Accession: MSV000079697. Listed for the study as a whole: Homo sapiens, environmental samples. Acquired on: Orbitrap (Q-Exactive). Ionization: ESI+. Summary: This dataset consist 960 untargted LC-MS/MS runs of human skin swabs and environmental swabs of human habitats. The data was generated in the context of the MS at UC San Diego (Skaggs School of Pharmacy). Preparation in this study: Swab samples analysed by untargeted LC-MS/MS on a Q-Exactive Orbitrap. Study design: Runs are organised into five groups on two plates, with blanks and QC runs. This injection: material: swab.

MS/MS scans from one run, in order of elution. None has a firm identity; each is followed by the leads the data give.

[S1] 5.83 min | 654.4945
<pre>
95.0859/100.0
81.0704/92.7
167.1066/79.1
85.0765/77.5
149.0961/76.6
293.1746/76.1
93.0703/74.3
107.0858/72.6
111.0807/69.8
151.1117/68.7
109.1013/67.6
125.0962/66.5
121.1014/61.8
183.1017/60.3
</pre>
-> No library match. Ranked ion formulas (unconfirmed): C37H68NO8+ (score 0.69, explains 95%). If C37H68NO8+: fragments: 293.1746 C17H25O4+, 183.1017 C10H15O3+, 167.1066 C10H15O2+, 151.1117 C10H15O+, 111.0807 C7H11O+, 109.1013 C8H13+, 107.0858 C8H11+, 95.0859 C7H11+, 93.0703 C7H9+, 81.0704 C6H9+.

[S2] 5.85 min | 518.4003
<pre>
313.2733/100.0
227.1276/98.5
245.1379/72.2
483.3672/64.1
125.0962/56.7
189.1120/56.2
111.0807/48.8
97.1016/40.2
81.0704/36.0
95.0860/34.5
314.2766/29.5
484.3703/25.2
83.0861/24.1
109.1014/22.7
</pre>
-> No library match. Formula: undetermined. Low-mass fragments fit 111.0807 C7H11O+, 109.1014 C8H13+, 97.1016 C7H13+, 95.0860 C7H11+, 83.0861 C6H11+, 81.0704 C6H9+.

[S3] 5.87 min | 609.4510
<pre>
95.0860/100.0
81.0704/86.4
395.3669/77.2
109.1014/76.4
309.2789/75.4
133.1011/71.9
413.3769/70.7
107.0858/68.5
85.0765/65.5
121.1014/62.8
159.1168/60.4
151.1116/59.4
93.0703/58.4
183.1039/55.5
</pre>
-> Tentative composition C39H61O5+.
Peaks:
413.3769: C29H49O+
395.3669: C29H47+
309.2789: C20H37O2+
159.1168: C12H15+
151.1116: C10H15O+
109.1014: C8H13+
107.0858: C8H11+
95.0860: C7H11+
93.0703: C7H9+
81.0704: C6H9+

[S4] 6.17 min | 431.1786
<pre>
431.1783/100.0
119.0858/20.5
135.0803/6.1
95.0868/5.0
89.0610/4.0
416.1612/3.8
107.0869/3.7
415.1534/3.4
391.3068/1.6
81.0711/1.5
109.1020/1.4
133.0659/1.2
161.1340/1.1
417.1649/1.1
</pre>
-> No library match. Formula: undetermined. Low-mass fragments fit 119.0858 C9H11+, 109.1020 C8H13+.
